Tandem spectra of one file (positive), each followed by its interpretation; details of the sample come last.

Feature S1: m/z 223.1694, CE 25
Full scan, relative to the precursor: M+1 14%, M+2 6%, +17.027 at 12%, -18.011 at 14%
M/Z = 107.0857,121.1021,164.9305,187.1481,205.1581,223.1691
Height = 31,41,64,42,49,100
annotation = C8H11+,C9H13+,-,C14H19+,-,C14H23O2+ precursor
Identity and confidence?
Tentative composition C14H23O2+. (p = 0.68). Observed at 1280 s.

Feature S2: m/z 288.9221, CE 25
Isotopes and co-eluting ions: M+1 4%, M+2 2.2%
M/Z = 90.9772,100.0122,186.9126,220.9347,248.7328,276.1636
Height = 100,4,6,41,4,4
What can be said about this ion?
Reads as inorganic or metal-containing ion. (p = 0.80). Observed at 1283 s.

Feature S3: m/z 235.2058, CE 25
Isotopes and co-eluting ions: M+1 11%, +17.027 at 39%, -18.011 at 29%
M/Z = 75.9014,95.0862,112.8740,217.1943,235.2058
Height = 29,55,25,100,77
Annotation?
The ion is C16H27O+. This scan alone may not settle the call. Observed at 1288 s.

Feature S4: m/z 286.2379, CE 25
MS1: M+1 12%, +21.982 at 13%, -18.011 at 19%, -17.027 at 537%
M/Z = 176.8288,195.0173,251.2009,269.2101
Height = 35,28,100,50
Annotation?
The ion is C16H32NO3+. Observed at 1283 s.

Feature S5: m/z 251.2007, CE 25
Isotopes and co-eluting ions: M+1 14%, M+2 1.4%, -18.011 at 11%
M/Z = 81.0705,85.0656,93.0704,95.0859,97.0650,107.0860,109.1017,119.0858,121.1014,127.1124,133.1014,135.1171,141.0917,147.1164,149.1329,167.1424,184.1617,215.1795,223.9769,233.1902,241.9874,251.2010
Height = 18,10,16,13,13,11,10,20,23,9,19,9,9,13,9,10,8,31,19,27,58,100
annotation = C6H9+,C5H9O+,C7H9+,C7H11+,C6H9O+,C8H11+,C8H13+,C9H11+,C9H13+,C8H15O+,C10H13+,C10H15+,C8H13O2+,-,C11H17+,-,-,C16H23+,-,C16H25O+,-,C16H27O2+ precursor
What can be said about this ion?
The ion is C16H27O2+. (p = 0.91). Observed at 1282 s.

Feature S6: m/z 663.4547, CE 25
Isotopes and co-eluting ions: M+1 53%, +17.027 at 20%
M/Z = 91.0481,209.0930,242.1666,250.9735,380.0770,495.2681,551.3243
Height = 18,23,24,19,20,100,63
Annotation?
[M+H]+ of C42H63O4P; best candidate, uncertain: Tris(2,4-di-tert-butylphenyl)phosphate, CC(C)(C)c1ccc(OP(=O)(Oc2ccc(C(C)(C)C)cc2C(C)(C)C)Oc2ccc(C(C)(C)C)cc2C(C)(C)C)c(C(C)(C)C)c1. Observed at 1279 s.

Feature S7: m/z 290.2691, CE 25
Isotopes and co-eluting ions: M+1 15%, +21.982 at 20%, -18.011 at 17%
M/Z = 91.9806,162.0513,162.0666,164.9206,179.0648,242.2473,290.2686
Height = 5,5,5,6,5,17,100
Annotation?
Tentative composition C16H36NO3+. This scan alone may not settle the call. Observed at 1278 s.

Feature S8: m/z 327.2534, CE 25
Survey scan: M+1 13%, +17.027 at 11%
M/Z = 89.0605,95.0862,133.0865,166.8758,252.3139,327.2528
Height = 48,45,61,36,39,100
annotation = -,C7H11+,-,-,-,C19H35O4+ precursor
Which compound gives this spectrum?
Tentative composition C19H35O4+. (p = 0.52). Observed at 1284 s.
Candidates for C19H36O5 [M+H-H2O]+, with the chance of each: bempedoic acid, CC(C)(CCCCCC(O)CCCCCC(C)(C)C(=O)O)C(=O)O: 0.14 | not listed: 0.86

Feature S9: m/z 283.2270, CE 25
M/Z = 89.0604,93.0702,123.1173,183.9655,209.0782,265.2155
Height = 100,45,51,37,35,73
annotation = -,C7H9+,C9H15+,-,-,-
What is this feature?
Tentative composition C17H31O3+. (p = 0.76) The spectrum may be mixed. Observed at 1277 s.

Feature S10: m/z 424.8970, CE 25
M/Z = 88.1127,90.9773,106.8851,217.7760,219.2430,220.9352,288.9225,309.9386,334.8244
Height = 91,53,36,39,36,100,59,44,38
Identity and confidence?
Reads as inorganic or metal-containing ion. (p = 0.65) The spectrum may be mixed. Observed at 1279 s.

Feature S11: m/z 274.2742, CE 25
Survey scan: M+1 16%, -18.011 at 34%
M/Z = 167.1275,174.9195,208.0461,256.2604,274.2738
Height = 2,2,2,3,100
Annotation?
Tentative composition C16H36NO2+. Observed at 1279 s.

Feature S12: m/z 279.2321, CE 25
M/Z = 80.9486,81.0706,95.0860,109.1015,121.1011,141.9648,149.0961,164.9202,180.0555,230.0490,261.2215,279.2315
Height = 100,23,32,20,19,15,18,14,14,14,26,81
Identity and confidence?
The ion is C18H31O2+. The spectrum may be mixed. Observed at 1282 s.

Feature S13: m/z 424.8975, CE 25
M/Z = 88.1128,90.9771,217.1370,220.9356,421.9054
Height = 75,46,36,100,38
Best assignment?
Reads as inorganic or metal-containing ion. (p = 0.65) The spectrum may be mixed. Observed at 1287 s.

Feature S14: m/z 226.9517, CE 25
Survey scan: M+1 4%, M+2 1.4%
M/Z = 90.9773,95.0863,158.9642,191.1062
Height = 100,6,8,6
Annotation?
Likely salt cluster ion: C3HO4F3Na3+. (p = 0.97). Observed at 1284 s.

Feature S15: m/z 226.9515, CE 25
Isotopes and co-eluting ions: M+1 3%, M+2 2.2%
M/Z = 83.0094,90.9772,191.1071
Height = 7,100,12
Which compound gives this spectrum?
Likely salt cluster ion: C3HO4F3Na3+. This scan alone may not settle the call. (p = 0.95). Observed at 1277 s.

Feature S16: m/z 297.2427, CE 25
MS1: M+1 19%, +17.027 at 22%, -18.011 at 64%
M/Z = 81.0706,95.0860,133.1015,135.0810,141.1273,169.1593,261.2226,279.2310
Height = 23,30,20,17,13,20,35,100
annotation = C6H9+,C7H11+,C10H13+,C9H11O+,C9H17O+,C11H21O+,C18H29O+,-
Annotation?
The ion is C18H33O3+. (p = 1.00). Observed at 1282 s.

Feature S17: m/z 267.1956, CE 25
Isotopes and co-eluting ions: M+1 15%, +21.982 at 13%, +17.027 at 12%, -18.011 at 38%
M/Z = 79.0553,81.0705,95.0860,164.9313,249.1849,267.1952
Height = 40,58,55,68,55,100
annotation = C6H7+,C6H9+,C7H11+,-,-,C16H27O3+ precursor
Best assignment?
The ion is C16H27O3+. (p = 0.97). Observed at 1280 s.
Candidates for C16H26O3 [M+H]+, with the chance of each: CC12OC3(CCCCC3)C(C)(OC13CCCCC3)O2: 0.23 | COC(=O)C1=CCC(C(C)(O)CCC=C(C)C)CC1: 0.09 | 11-methoxyl-danilol, COC1OCC2=CCC3C(C)(C)C(O)CCC3(C)C21: 0.09 | not listed: 0.59

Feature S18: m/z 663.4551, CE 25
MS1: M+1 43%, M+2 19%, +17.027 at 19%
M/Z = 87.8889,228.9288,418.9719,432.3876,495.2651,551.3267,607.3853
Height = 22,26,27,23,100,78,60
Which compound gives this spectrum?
The ion is C42H64O4P+. This scan alone may not settle the call. Observed at 1287 s.

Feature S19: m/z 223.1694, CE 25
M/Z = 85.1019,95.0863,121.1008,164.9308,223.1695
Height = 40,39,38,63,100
annotation = C6H13+,C7H11+,C9H13+,-,C14H23O2+ precursor
Best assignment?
Tentative composition C14H23O2+. (p = 0.73) The spectrum may be mixed. Observed at 1288 s.

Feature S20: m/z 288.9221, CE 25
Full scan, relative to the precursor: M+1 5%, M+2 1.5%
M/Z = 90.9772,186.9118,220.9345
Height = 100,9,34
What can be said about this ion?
Reads as inorganic or metal-containing ion. This scan alone may not settle the call. (p = 0.78). Observed at 1277 s.

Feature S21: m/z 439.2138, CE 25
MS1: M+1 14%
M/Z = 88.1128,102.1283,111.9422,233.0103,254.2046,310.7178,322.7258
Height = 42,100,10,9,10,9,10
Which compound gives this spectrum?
Low-mass fragments fit 102.1283 C6H16N+, 88.1128 C5H14N+. Observed at 1280 s.

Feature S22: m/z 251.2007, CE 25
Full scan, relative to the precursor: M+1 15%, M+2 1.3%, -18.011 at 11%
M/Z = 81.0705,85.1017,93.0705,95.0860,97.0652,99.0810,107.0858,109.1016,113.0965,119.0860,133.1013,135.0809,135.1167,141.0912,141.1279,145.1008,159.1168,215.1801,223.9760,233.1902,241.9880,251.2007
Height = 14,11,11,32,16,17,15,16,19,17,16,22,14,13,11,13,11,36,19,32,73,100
annotation = C6H9+,C6H13+,C7H9+,C7H11+,C6H9O+,C6H11O+,C8H11+,C8H13+,C7H13O+,C9H11+,C10H13+,C9H11O+,C10H15+,C8H13O2+,C9H17O+,-,-,C16H23+,-,C16H25O+,-,C16H27O2+ precursor
Which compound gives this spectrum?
The ion is C16H27O2+. (p = 0.91). Observed at 1288 s.

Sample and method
Organism: Homo sapiens
Acquired on: Thermo Q Exactive Orbitrap
This injection: blank or medium control
Extract: methanol-chloroform lipid extraction
Material: renal cancer cells
Genotype: control shRNA (shNC)
Medium: DMEM with 10% fetal bovine serum
Method: positive ion mode
Strain: RCC4
Title: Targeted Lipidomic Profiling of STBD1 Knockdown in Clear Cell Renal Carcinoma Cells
